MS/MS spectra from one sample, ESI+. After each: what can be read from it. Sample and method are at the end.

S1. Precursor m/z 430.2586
151.109 11%; 157.098 10%; 158.085 11%; 195.115 17%; 213.131 26%; 215.140 11%; 225.123 16%; 227.142 13% "C16H19O+"; 251.112 9%; 263.180 9% "C20H23+ loss of C5H13NO5"; 277.195 12% "C21H25+ loss of C4H11NO5"; 291.197 15% "C18H27O3+ loss of C7H9NO2"; 301.207 14%; 309.227 16%; 310.224 20%; 319.205 87% "C23H27O+ loss of C2H9NO4"; 320.180 16%; 320.206 27%; 337.215 100% "C23H29O2+ loss of C2H7NO3"; 338.224 28%; 394.235 10% "C25H32NO3+ loss of 2 H2O"; 412.239 26%
Interpretation: Tentative composition C25H36NO5+. Retention time: 3.7 min.

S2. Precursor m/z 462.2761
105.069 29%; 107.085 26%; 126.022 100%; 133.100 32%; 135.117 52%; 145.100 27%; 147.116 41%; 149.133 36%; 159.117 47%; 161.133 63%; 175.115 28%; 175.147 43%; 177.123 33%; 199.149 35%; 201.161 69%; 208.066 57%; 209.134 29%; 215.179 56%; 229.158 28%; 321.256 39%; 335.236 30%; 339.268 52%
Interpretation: Precursor loses C2H8NO4P to 321.256. Low-mass fragments fit 161.133 C12H17+, 159.117 C12H15+, 149.133 C11H17+, 135.117 C10H15+, 107.085 C8H11+. Retention time: 4.2 min.

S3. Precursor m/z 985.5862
337.251 16%; 338.254 5%; 339.268 6% "C24H35O+"; 412.280 14% "C24H39NNaO3+"; 413.285 5%; 430.292 10%; 450.267 54%; 451.270 15%; 452.269 5%; 462.266 57%; 463.269 25%; 464.280 100%; 465.284 32%; 466.280 9%; 468.276 8% "C28H38NO5+"; 480.277 27%; 481.276 12%; 482.288 23%; 483.292 5%; 498.287 14%; 499.287 6%; 500.298 5%
Interpretation: Tentative composition C52H86N2NaO14+. This ion alone may not settle the call. Retention time: 4.3 min.

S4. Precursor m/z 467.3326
133.102 33% "C10H13+"; 135.116 45% "C10H15+"; 147.117 61% "C11H15+"; 149.133 43% "C11H17+"; 159.118 65%; 161.133 82% "C12H17+"; 163.146 37%; 173.080 46% "C8H13O4+"; 175.147 52% "C13H19+"; 185.132 34% "C14H17+"; 199.148 35% "C15H19+"; 201.164 64% "C15H21+"; 213.164 33% "C16H21+"; 215.179 66% "C16H23+"; 257.227 35% "C19H29+"; 319.243 43% "C24H31+ loss of C3H16O6"; 337.252 100% "C24H33O+ loss of C3H14O5"; 338.255 42%; 355.258 50%; 412.283 59%; 413.287 32% "C23H41O6+ loss of C4H6"; 431.312 91% "C27H43O4+ loss of 2 H2O"
Interpretation: [M+H]+ of C27H46O6; a weak lead is CC(CCC(O)C(C)C(=O)O)C1CCC2C3C(O)CC4CC(O)CCC4(C)C3CC(O)C12C or something close to it. Class: Steroids and steroid derivatives. A better scan would help confirm this. Retention time: 5.3 min.

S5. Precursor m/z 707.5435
184.075 15%; 185.077 3%; 351.248 5% "C19H36NaO4+"; 363.233 3%; 364.241 2%; 365.165 3%; 365.265 100% "C20H38NaO4+"; 366.267 20%; 367.268 3%; 377.225 2%; 379.242 3%; 381.220 9%; 381.268 3%
Interpretation: Tentative composition C40H76NaO8+. Retention time: 6.1 min.

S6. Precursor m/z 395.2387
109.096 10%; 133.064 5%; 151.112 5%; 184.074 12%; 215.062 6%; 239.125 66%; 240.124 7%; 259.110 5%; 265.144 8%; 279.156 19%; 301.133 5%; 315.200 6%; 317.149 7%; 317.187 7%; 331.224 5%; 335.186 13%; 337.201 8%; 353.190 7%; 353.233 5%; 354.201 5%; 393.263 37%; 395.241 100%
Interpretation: Tentative composition C20H36NaO6+. Retention time: 6.4 min.

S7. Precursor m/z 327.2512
105.071 9%; 107.084 10% "C8H11+"; 109.101 22% "C8H13+"; 131.084 10% "C10H11+ loss of C9H24O4"; 133.102 16% "C10H13+ loss of C9H22O4"; 135.114 7%; 149.095 8% "C10H13O+ loss of C9H22O3"; 151.112 18% "C10H15O+ loss of C9H20O3"; 152.061 9%; 161.131 10% "C12H17+ loss of C7H18O4"; 165.127 60% "C11H17O+ loss of C8H18O3"; 169.125 10%; 179.136 14%; 181.127 9%; 207.137 7%; 259.206 12% "C18H27O+ loss of CH8O3"; 277.218 78% "C18H29O2+ loss of CH6O2"; 278.217 22%; 293.207 13%; 294.218 9%; 295.224 100%; 296.232 15%
Interpretation: Ion C19H35O4+, likely [M+H]+ of C19H34O4; structure open. Retention time: 6.6 min.
Candidates for C19H34O4 [M+H]+, with the chance of each: methyl 9,12-dioxooctadecanoate, CCCCCCC(=O)CCC(=O)CCCCCCCC(=O)OC: 16%; methyl 8,11-dioxooctadecanoate, CCCCCCCC(=O)CCC(=O)CCCCCCC(=O)OC: 4%; other: 80%

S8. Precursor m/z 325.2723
95.086 22% "C7H11+"; 107.079 7%; 109.100 28% "C8H13+"; 119.082 6%; 121.085 6% "C5H13O3+"; 121.100 11% "C9H13+"; 123.112 7%; 133.106 7%; 135.115 9%; 139.113 11%; 153.130 11%; 155.142 8% "C10H19O+ loss of C10H18O2"; 169.096 6%; 169.121 52% "C10H17O2+ loss of C10H20O"; 169.159 32% "C11H21O+ loss of C9H16O2"; 170.125 7%; 181.160 7% "C12H21O+ loss of C8H16O2"; 183.137 100% "C11H19O2+ loss of C9H18O"; 184.136 8%; 251.236 22% "C17H31O+ loss of C3H6O2"; 261.219 12% "C18H29O+ loss of C2H8O2"; 279.230 12% "C18H31O2+ loss of C2H6O"
Interpretation: Tentative composition C20H37O3+. Retention time: 7.5 min.

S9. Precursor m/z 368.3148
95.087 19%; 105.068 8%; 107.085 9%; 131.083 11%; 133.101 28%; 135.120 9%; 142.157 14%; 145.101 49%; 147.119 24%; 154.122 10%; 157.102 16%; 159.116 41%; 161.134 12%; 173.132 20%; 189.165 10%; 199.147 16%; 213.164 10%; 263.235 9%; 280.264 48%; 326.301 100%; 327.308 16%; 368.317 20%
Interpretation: Low-mass fragments fit 157.102 C12H13+, 133.101 C10H13+. Retention time: 7.8 min.

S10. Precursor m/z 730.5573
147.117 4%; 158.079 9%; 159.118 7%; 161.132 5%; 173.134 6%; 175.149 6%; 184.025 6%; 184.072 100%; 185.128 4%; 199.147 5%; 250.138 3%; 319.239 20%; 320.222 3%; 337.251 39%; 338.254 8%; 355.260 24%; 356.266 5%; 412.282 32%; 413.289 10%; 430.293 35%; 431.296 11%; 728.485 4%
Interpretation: Low-mass fragments fit 159.118 C12H15+. Ranked ion formulas (unconfirmed): C42H77NNaO7+ 0.10. Retention time: 8.5 min.

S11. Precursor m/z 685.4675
184.069 5%; 231.096 1%; 333.233 2%; 339.257 1%; 347.257 5%; 348.266 1%; 361.152 1%; 361.201 4% "C21H29O5+"; 362.212 1%; 375.217 4% "C22H31O5+"; 376.220 1%; 379.208 1%; 457.387 1% "C27H53O5+"; 569.377 1% "C33H54NaO6+ loss of C6H12O2"; 667.457 2% "C39H64NaO7+ loss of H2O"; 668.438 1%; 682.454 2%; 682.527 2%; 682.598 2%; 683.475 4%; 683.581 2%; 685.464 100% "C39H66NaO8+ precursor"
Interpretation: Tentative composition C39H66NaO8+. A better scan would help confirm this. Retention time: 8.7 min.

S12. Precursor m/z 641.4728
111.107 2%; 155.113 2%; 223.130 11% "C11H20NaO3+"; 263.164 10% "C16H23O3+"; 283.253 9%; 284.243 3%; 311.295 5% "C20H39O2+"; 312.302 3%; 333.206 6%; 334.200 2%; 335.213 7%; 336.219 2%; 345.227 4%; 349.232 2%; 357.204 3% "C20H30NaO4+"; 361.234 18% "C20H34NaO4+"; 362.228 4%; 363.250 51%; 639.173 2%; 639.349 2%; 639.459 16%; 641.472 100% "C38H66NaO6+ precursor"
Interpretation: Tentative composition C38H66NaO6+. This ion alone may not settle the call. Retention time: 9.1 min.

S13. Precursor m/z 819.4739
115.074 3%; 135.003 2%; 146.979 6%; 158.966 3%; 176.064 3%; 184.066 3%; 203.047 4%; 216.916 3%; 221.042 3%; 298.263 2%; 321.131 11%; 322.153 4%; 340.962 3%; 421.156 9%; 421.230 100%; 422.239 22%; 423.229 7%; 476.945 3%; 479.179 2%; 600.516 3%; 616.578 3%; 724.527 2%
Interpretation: The ion is C36H78NaO14P2+. A better scan would help confirm this. Retention time: 11.7 min.

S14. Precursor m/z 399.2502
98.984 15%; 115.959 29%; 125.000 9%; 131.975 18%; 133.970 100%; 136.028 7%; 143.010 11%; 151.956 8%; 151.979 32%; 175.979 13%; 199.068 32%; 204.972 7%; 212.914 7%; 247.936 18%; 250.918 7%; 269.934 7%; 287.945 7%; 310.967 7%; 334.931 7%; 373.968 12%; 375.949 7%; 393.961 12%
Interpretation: Tentative composition C18H40O7P+. Some main peaks are unassigned, so the spectrum may be mixed. Retention time: 12.8 min.

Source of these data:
Source given for the study: animalia
MS platform: maXis
Preparation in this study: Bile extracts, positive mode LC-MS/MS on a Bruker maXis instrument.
Material: bile
Method: positive mode LC-MS/MS, maXis
Dataset: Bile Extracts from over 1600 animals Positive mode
